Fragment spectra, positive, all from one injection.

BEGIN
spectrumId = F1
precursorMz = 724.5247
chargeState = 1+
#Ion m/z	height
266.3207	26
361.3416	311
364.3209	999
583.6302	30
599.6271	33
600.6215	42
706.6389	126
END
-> Composition C41H75NO7P+; not identified further. Class: Glycerophospholipids. This scan alone may not settle the call. Estimated probability 0.98. tR 56.2 min.
Annotated peaks: 364.3209 C23H42NO2+

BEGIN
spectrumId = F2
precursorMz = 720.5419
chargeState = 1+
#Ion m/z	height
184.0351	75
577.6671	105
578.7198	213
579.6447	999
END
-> Best ion formula, uncertain: C39H77NO8P+. The selected precursor is its M+2 isotope peak. tR 56.2 min.

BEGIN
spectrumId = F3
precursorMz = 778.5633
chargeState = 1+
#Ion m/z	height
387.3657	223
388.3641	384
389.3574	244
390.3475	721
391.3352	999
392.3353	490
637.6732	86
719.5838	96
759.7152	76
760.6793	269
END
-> Best ion formula, uncertain: C45H79NO7P+. The selected precursor is its M+2 isotope peak. Estimated probability 0.54. tR 56.2 min.

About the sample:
Species: Homo sapiens
Mass spectrometer: LTQ Orbitrap Velos
Preparation in this study: MPLEx chloroform/methanol extraction; lipid (organic) phase dried and analysed by LC-MS/MS in positive mode on an LTQ Orbitrap Velos.
Run details: material: Calu-3 2B4 cells; treatment: MERS-CoV expressing RFP infection; time: 0 hours; method: lipidomics, positive mode
Dataset: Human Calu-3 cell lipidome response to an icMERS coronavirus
